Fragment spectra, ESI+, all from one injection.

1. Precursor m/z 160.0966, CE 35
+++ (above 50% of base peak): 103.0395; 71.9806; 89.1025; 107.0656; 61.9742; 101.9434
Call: Best ion formula, uncertain: C7H14NO3+. Much of the strong signal is not assigned to this ion. The spectrum may be mixed. Retention time: 175 s.

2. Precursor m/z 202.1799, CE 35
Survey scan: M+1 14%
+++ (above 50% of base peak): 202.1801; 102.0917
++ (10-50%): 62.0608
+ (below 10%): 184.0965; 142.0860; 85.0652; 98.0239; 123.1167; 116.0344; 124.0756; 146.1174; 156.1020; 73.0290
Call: Tentatively 4-Hydroxy-1-(2-hydroxyethyl)-2,2,6,6-tetramethylpiperidine, CC1(C)CC(O)CC(C)(C)N1CCO or a related isomer (C11H23NO2, [M+H]+). Class: Piperidines. (p = 0.51). Retention time: 178 s.
Peaks: 202.1801 C11H24NO2+ (precursor) | 146.1174 C7H16NO2+ (C4H8 lost) | 123.1167 C9H15+ (C2H9NO2 lost) | 102.0917 C5H12NO+ | 85.0652 C5H9O+ | 62.0608 C2H8NO+
Chance of each structure for C11H23NO2 [M+H]+: 4-Hydroxy-1-(2-hydroxyethyl)-2,2,6,6-tetramethylpiperidine, CC1(C)CC(O)CC(C)(C)N1CCO, p=38% | 1-(2-hydroxyethyl)-2,2,5,6-tetramethylpiperidin-4-ol, CC1C(O)CC(C)(C)N(CCO)C1C, p=4% | 1-(2-hydroxyethyl)-2,2,5,5-tetramethylpiperidin-4-ol, CC1(C)CN(CCO)C(C)(C)CC1O, p=4% | none of these, p=54%

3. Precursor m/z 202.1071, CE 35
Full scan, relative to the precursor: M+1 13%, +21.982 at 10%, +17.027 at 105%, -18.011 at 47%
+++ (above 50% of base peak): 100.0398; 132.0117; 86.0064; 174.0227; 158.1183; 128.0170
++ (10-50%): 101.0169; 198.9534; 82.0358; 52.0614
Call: Best ion formula, uncertain: C9H16NO4+. This ion alone may not settle the call. Much of the strong signal is not assigned to this ion. Retention time: 197 s.

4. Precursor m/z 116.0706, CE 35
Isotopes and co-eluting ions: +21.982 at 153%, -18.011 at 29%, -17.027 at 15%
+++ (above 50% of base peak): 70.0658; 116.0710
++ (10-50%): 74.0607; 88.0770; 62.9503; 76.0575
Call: Ion C5H10NO2+, likely [M+H]+ of C5H9NO2; structure open. Class: Carboxylic acids and derivatives. (p = 0.77). Retention time: 220 s.
Peaks: 116.0710 C5H10NO2+ (precursor) | 74.0607 C3H8NO+ (C2H2O lost) | 70.0658 C4H8N+ (CH2O2 lost)
Chance of each structure for C5H9NO2 [M+H]+: Proline, O=C(O)C1CCCN1, p=19% | none of these, p=81%

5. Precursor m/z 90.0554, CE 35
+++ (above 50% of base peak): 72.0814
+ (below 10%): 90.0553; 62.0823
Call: Ion formula C3H8NO2+; adduct and structure open. A better scan would help confirm this. Much of the strong signal is not assigned to this ion. Retention time: 223 s.

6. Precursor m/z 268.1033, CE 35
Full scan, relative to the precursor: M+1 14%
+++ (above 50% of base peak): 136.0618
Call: Ion formula C10H14N5O4+; adduct and structure open. A better scan would help confirm this. (p = 0.93). Retention time: 226 s.
Peaks: 136.0618 C5H6N5+
Chance of each structure for C10H13N5O4 [M+H]+: Adenosine, Nc1ncnc2c1ncn2C1OC(CO)C(O)C1O, p=22% | 2-(hydroxymethyl)-5-(2-imino-1H-purin-9-yl)oxolane-3,4-diol, N=c1nc2c(c[nH]1)ncn2C1OC(CO)C(O)C1O, p=4% | none of these, p=74%

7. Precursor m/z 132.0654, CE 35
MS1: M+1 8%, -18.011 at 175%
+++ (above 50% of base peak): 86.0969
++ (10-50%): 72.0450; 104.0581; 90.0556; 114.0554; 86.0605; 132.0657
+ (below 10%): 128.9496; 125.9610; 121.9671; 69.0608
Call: Ion C5H10NO3+, likely [M+H]+ of C5H9NO3; structure open. Retention time: 227 s.

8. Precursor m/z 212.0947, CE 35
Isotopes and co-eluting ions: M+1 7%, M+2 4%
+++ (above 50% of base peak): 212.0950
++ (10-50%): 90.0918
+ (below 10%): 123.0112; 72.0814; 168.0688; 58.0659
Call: Ion formula C7H18NO4S+; adduct and structure open. Class: Organic sulfonic acids and derivatives. (p = 1.00). Retention time: 230 s.
Peaks: 212.0950 C7H18NO4S+ (precursor) | 168.0688 C5H14NO3S+ (C2H4O lost) | 123.0112 C3H7O3S+ (C4H11NO lost) | 90.0918 C4H12NO+ | 72.0814 C4H10N+ | 58.0659 C3H8N+
Chance of each structure for C7H17NO4S [M+H]+: C[N+](C)(CCO)CCCS(=O)(=O)[O-], p=30% | none of these, p=70%

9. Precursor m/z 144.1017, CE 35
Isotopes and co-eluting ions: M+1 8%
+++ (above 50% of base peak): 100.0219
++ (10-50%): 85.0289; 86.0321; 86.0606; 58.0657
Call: Ion formula C7H14NO2+; adduct and structure open. Much of the strong signal is not assigned to this ion. Retention time: 253 s.

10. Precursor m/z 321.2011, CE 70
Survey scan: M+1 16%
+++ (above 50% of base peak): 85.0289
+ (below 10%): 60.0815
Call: Candidate ion formulas, none certain: C14H29N2O6+ (score 0.88, explains 100%). If right, neutral C14H28N2O6, [M+H]+. Assuming C14H29N2O6+: assigned ions: 85.0289 C4H5O2+, 60.0815 C3H10N+. Retention time: 275 s.

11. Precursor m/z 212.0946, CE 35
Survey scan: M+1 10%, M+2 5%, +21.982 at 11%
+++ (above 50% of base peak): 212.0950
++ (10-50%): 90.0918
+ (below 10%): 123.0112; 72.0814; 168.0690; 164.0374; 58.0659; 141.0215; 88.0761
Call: Ion formula C7H18NO4S+; adduct and structure open. Class: Organic sulfonic acids and derivatives. (p = 1.00). Retention time: 278 s.
Peaks: 212.0950 C7H18NO4S+ (precursor) | 168.0690 C5H14NO3S+ (C2H4O lost) | 164.0374 C5H10NO3S+ (C2H8O lost) | 141.0215 C3H9O4S+ (C4H9N lost) | 123.0112 C3H7O3S+ (C4H11NO lost) | 90.0918 C4H12NO+ | 72.0814 C4H10N+ | 58.0659 C3H8N+
Chance of each structure for C7H17NO4S [M+H]+: C[N+](C)(CCO)CCCS(=O)(=O)[O-], p=30% | none of these, p=70%

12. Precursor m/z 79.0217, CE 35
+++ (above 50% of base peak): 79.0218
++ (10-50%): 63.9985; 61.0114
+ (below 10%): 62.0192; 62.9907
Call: Likely Dimethyl sulfoxide, C[S+](C)[O-] or a close isomer (C2H6OS, [M+H]+). (p = 0.87). Retention time: 293 s.
Peaks: 79.0218 C2H7OS+ (precursor) | 62.9907 CH3OS+ (CH4 lost) | 61.0114 C2H5S+ (H2O lost)
Chance of each structure for C2H6OS [M+H]+: Dimethyl sulfoxide, C[S+](C)[O-], p=45% | none of these, p=55%

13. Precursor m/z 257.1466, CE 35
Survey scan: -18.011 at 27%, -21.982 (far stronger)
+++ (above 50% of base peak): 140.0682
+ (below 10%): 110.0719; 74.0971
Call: Ion formula C10H22N2NaO4+; adduct and structure open. (p = 0.97). Retention time: 303 s.
Peaks: 140.0682 C5H11NNaO2+

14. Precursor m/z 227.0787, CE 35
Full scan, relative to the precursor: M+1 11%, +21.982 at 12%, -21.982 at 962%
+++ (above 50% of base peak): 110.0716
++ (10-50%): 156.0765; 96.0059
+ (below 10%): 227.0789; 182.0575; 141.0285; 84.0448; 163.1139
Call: Likely Tryptophan, NC(Cc1c[nH]c2ccccc12)C(=O)O (C11H12N2O2, [M+Na]+). Class: Indoles and derivatives. This ion alone may not settle the call. (p = 0.79). Retention time: 306 s.
Peaks: 227.0789 C11H12N2NaO2+ (precursor) | 182.0575 C10H9NNaO+ (CH3NO lost) | 96.0059 C2H3NNaO2+ | 84.0448 C4H6NO+

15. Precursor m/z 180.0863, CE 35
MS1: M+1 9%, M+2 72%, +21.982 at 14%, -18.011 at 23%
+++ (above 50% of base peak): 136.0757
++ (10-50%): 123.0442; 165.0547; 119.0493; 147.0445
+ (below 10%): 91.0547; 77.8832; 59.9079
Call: Best ion formula, uncertain: C7H10N5O+. Possibly formed in the source. Retention time: 339 s.

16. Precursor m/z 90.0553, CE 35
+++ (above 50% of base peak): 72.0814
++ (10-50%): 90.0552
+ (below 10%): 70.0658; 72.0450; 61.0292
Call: Ion formula C3H8NO2+; adduct and structure open. Much of the strong signal is not assigned to this ion. Retention time: 346 s.

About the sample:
Organism or sample type: Mus musculus
MS platform: Thermo Q Exactive Orbitrap
Sample: method: HILIC, polarity switching, 13C-glucose tracing; genotype: wild type; material: placenta; chromatography: HILIC; SeQuant ZIC-HILIC (150 x 2.1mm,5um)
Project: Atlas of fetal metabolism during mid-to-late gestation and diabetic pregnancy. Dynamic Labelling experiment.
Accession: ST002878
